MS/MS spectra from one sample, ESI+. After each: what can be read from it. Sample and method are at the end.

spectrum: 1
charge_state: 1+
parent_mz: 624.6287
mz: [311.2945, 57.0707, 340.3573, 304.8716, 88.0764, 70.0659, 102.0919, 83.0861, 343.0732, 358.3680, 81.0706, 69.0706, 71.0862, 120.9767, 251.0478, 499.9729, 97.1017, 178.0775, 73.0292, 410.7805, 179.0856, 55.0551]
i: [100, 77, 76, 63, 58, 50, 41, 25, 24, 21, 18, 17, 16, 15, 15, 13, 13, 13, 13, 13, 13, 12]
Best ion formula, uncertain: C40H82NO3+. Retention time: 937 s. Collision energy 55.

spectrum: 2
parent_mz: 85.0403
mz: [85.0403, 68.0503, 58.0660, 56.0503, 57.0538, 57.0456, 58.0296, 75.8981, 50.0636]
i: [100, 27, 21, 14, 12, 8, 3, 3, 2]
Unassigned. The spectrum may be mixed. Retention time: 938 s. Collision energy 55.

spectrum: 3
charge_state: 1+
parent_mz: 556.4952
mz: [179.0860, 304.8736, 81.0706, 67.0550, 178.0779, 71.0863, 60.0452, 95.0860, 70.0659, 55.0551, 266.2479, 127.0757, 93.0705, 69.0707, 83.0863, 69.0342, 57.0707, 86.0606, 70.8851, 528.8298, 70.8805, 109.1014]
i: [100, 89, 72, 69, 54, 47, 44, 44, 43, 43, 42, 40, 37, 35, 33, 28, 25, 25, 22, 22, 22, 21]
Best ion formula, uncertain: C33H66NO5+. The spectrum may be mixed. Retention time: 941 s. Collision energy 55.
Annotated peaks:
m/z 55.0551 C4H7+
m/z 57.0707 C4H9+
m/z 60.0452 C2H6NO+
m/z 67.0550 C5H7+
m/z 69.0342 C4H5O+
m/z 69.0707 C5H9+
m/z 70.0659 C4H8N+
m/z 71.0863 C5H11+
m/z 81.0706 C6H9+
m/z 83.0863 C6H11+
m/z 86.0606 C4H8NO+
m/z 93.0705 C7H9+
m/z 95.0860 C7H11+
m/z 109.1014 C8H13+
m/z 127.0757 C7H11O2+

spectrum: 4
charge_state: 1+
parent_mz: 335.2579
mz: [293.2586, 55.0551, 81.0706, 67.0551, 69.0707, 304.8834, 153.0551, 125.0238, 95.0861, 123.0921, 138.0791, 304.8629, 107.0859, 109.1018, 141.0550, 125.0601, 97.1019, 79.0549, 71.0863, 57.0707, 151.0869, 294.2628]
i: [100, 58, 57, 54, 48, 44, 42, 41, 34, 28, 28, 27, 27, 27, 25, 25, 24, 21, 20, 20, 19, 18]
Best ion formula, uncertain: C21H35O3+. Retention time: 942 s. Collision energy 55.
Ranked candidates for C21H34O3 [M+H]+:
3-[(Z)-hexadec-7-enyl]-4-methylfuran-2,5-dione, CCCCCCCCC=CCCCCCCC1=C(C)C(=O)OC1=O: 0.20
none of these: 0.80
Annotated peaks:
m/z 55.0551 C4H7+
m/z 57.0707 C4H9+
m/z 67.0551 C5H7+
m/z 69.0707 C5H9+
m/z 71.0863 C5H11+
m/z 79.0549 C6H7+
m/z 81.0706 C6H9+
m/z 95.0861 C7H11+
m/z 97.1019 C7H13+
m/z 107.0859 C8H11+
m/z 109.1018 C8H13+
m/z 125.0238 C6H5O3+
m/z 125.0601 C7H9O2+
m/z 141.0550 C7H9O3+
m/z 153.0551 C8H9O3+

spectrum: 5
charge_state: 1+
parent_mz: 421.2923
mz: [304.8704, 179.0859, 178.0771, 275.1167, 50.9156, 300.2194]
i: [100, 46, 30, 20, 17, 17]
Best ion formula, uncertain: C23H42NaO5+. This ion alone may not settle the call. Some main peaks are unassigned, so the spectrum may be mixed. Retention time: 949 s. Collision energy 55.

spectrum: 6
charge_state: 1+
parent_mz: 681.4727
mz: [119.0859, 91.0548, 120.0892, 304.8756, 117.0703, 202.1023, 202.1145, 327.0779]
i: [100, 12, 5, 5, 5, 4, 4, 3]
Small ions: 119.0859 C9H11+, 91.0548 C7H7+. Retention time: 949 s. Collision energy 55.

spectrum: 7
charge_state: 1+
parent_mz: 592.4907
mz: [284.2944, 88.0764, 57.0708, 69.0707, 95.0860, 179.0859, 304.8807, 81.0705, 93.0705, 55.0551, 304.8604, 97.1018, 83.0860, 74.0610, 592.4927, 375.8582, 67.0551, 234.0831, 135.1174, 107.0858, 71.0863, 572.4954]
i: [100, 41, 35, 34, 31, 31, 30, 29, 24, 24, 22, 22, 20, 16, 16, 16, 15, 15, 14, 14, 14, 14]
Ion formula C34H67NNaO5+; adduct and structure open. This ion alone may not settle the call. Retention time: 949 s. Collision energy 55.
Annotated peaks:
m/z 55.0551 C4H7+
m/z 57.0708 C4H9+
m/z 67.0551 C5H7+
m/z 69.0707 C5H9+
m/z 71.0863 C5H11+
m/z 74.0610 C3H8NO+
m/z 81.0705 C6H9+
m/z 83.0860 C6H11+
m/z 88.0764 C4H10NO+
m/z 93.0705 C7H9+
m/z 95.0860 C7H11+
m/z 97.1018 C7H13+
m/z 107.0858 C8H11+
m/z 135.1174 C10H15+
m/z 592.4927 C34H67NNaO5+ (precursor)

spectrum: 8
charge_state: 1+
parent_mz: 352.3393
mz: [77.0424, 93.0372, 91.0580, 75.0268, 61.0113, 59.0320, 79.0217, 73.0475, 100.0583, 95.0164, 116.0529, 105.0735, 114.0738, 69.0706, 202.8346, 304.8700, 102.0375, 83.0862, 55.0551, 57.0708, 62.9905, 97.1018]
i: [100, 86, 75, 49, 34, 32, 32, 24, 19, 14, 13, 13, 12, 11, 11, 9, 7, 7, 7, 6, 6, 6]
Small ions: 97.1018 C7H13+, 83.0862 C6H11+, 69.0706 C5H9+. Retention time: 950 s. Collision energy 55.

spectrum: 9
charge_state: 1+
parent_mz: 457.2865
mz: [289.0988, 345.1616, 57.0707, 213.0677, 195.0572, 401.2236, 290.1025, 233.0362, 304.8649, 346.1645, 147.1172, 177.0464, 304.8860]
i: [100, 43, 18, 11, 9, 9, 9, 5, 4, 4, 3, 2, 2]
Likely formula C28H41O3P ([M+H]+, ion C28H42O3P+). Retention time: 950 s. Collision energy 55.

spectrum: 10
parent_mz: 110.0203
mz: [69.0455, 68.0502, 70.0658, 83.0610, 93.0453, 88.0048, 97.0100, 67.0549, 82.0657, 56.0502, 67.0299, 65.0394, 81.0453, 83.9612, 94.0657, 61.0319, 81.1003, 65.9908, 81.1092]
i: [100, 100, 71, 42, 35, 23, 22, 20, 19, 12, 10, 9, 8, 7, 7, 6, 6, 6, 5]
Unknown. The spectrum may be mixed. Retention time: 954 s. Collision energy 55.

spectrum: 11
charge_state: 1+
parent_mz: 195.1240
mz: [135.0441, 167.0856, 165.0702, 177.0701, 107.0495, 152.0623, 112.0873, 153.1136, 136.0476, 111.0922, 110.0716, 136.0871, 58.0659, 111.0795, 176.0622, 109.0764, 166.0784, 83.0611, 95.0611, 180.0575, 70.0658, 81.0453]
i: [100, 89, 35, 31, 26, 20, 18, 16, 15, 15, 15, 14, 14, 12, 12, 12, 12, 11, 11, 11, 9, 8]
Small ions: 112.0873 C5H10N3+, 111.0922 C6H11N2+, 110.0716 C5H8N3+, 109.0764 C6H9N2+, 95.0611 C5H7N2+, 83.0611 C4H7N2+, 81.0453 C4H5N2+, 70.0658 C4H8N+. Often a marker: 110.0716 (histidine immonium); isomers are possible. The spectrum may be mixed. Retention time: 955 s. Collision energy 55.

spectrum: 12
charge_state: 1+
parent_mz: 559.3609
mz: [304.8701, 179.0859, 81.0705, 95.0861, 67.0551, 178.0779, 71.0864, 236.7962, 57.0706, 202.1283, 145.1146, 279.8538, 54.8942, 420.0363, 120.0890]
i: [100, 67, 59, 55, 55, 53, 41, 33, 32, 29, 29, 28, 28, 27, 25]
Small ions: 95.0861 C7H11+, 81.0705 C6H9+, 57.0706 C4H9+. Retention time: 955 s. Collision energy 55.

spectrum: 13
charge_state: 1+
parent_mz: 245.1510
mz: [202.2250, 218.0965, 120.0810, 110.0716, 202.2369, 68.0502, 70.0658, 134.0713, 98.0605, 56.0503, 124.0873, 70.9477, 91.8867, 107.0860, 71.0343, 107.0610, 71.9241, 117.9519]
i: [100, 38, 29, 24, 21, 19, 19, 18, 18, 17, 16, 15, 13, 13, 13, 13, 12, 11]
Small ions: 124.0873 C6H10N3+, 110.0716 C5H8N3+, 107.0860 C8H11+, 98.0605 C5H8NO+, 70.0658 C4H8N+, 68.0502 C4H6N+. Often a marker: 110.0716 (histidine immonium), 70.0658 (proline immonium); isomers are possible. The spectrum may be mixed. Retention time: 956 s. Collision energy 55.

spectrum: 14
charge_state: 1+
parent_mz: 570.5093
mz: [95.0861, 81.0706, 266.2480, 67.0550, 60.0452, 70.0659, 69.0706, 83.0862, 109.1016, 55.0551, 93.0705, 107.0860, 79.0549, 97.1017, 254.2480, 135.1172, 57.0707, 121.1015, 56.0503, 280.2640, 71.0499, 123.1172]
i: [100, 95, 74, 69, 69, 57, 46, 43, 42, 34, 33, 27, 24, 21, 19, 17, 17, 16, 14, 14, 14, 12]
Likely the lipid Cer 34:1;O4 (C34H67NO5, [M+H]+). Retention time: 957 s. Collision energy 55.
Annotated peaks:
m/z 55.0551 C4H7+
m/z 56.0503 C3H6N+
m/z 57.0707 C4H9+
m/z 60.0452 C2H6NO+
m/z 67.0550 C5H7+
m/z 69.0706 C5H9+
m/z 70.0659 C4H8N+
m/z 71.0499 C4H7O+
m/z 79.0549 C6H7+
m/z 81.0706 C6H9+
m/z 83.0862 C6H11+
m/z 93.0705 C7H9+
m/z 95.0861 C7H11+
m/z 97.1017 C7H13+
m/z 107.0860 C8H11+
m/z 109.1016 C8H13+
m/z 121.1015 C9H13+
m/z 123.1172 C9H15+
m/z 135.1172 C10H15+
m/z 254.2480 C16H32NO+
m/z 280.2640 C18H34NO+

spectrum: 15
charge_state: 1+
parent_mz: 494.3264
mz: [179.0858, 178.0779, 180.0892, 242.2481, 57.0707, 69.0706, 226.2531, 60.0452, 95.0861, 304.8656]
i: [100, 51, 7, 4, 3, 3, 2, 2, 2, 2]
Best ion formula, uncertain: C31H44NO4+. Retention time: 957 s. Collision energy 55.
Annotated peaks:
m/z 178.0779 C14H10+•
m/z 179.0858 C14H11+

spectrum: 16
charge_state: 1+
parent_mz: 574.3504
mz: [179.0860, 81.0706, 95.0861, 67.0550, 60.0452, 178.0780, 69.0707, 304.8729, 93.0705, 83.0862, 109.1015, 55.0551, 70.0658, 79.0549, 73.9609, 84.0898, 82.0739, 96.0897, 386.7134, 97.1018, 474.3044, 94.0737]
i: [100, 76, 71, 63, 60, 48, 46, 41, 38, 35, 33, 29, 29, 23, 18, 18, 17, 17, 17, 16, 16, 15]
Small ions: 109.1015 C8H13+, 97.1018 C7H13+, 95.0861 C7H11+, 93.0705 C7H9+, 83.0862 C6H11+, 81.0706 C6H9+, 79.0549 C6H7+, 70.0658 C4H8N+, 67.0550 C5H7+. Often a marker: 70.0658 (proline immonium); isomers are possible. Retention time: 958 s. Collision energy 55.

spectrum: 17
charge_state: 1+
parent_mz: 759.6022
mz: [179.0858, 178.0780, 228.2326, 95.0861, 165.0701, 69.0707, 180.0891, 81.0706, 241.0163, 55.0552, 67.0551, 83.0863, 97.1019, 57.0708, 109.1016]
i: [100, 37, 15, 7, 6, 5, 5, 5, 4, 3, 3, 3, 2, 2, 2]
Small ions: 95.0861 C7H11+, 69.0707 C5H9+. Retention time: 959 s. Collision energy 55.

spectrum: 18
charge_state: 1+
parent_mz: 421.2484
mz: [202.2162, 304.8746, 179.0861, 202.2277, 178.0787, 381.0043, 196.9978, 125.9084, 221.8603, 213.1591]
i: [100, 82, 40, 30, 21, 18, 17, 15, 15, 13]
Best ion formula, uncertain: C22H39NaO4P+. This ion alone may not settle the call. Some main peaks are unassigned, so the spectrum may be mixed. Retention time: 959 s. Collision energy 55.

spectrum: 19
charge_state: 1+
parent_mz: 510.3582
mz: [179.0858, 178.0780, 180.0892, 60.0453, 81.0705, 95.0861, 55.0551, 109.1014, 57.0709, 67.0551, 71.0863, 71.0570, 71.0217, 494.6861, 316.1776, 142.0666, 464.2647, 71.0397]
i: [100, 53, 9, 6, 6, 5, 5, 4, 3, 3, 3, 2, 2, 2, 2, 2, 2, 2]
Best ion formula, uncertain: C32H48NO4+. Likely class: Fluorenes. Retention time: 960 s. Collision energy 55.
Annotated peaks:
m/z 55.0551 C4H7+
m/z 60.0453 C2H6NO+
m/z 81.0705 C6H9+
m/z 95.0861 C7H11+
m/z 109.1014 C8H13+
m/z 178.0780 C14H10+•
m/z 179.0858 C14H11+

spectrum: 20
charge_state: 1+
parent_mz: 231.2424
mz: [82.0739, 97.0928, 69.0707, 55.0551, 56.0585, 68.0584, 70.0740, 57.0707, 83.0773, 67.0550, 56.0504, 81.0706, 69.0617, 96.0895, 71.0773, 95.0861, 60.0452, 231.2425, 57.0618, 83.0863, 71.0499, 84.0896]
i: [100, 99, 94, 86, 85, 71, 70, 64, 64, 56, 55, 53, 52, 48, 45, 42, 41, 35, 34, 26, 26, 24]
Unknown. Retention time: 961 s. Collision energy 55.

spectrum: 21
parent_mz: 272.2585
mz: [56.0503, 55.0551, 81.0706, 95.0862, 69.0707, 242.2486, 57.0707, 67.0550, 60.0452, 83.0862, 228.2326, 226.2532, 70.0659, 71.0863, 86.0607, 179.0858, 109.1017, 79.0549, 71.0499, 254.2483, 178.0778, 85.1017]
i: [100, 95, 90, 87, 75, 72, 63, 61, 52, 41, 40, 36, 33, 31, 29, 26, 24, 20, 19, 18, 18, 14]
Likely formula C16H33NO2 ([M+H]+, ion C16H34NO2+). The spectrum may be mixed. Retention time: 961 s. Collision energy 55.
Annotated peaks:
m/z 55.0551 C4H7+
m/z 56.0503 C3H6N+
m/z 57.0707 C4H9+
m/z 60.0452 C2H6NO+
m/z 67.0550 C5H7+
m/z 69.0707 C5H9+
m/z 70.0659 C4H8N+
m/z 71.0499 C4H7O+
m/z 71.0863 C5H11+
m/z 79.0549 C6H7+
m/z 81.0706 C6H9+
m/z 83.0862 C6H11+
m/z 85.1017 C6H13+
m/z 86.0607 C4H8NO+
m/z 95.0862 C7H11+
m/z 109.1017 C8H13+
m/z 226.2532 C15H32N+
m/z 228.2326 C14H30NO+
m/z 242.2486 C15H32NO+
m/z 254.2483 C16H32NO+

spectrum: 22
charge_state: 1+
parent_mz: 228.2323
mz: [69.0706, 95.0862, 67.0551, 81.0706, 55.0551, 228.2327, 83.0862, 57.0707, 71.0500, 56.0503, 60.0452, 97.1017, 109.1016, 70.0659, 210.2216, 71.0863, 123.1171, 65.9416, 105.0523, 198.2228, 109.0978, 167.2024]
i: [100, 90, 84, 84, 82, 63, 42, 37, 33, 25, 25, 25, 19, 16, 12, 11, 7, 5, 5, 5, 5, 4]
Likely formula C14H29NO ([M+H]+, ion C14H30NO+). Retention time: 962 s. Collision energy 55.
Annotated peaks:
m/z 55.0551 C4H7+
m/z 56.0503 C3H6N+
m/z 57.0707 C4H9+
m/z 60.0452 C2H6NO+
m/z 67.0551 C5H7+
m/z 69.0706 C5H9+
m/z 70.0659 C4H8N+
m/z 71.0500 C4H7O+
m/z 71.0863 C5H11+
m/z 81.0706 C6H9+
m/z 83.0862 C6H11+
m/z 95.0862 C7H11+
m/z 97.1017 C7H13+
m/z 109.1016 C8H13+
m/z 123.1171 C9H15+
m/z 198.2228 C13H28N+
m/z 210.2216 C14H28N+
m/z 228.2327 C14H30NO+ (precursor)

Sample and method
Organism or sample type: Bacteroides fragilis
Instrument: Thermo Q-Exactive HF
Preparation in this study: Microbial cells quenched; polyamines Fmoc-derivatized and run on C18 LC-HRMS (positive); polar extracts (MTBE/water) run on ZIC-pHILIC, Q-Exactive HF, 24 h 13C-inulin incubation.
Strain: ATCC 25285
Material: microbial cells
Time: 24 h
Treatment: 13C-labelled inulin tracer
Method: Fmoc-derivatization-LC-HRMS
Study: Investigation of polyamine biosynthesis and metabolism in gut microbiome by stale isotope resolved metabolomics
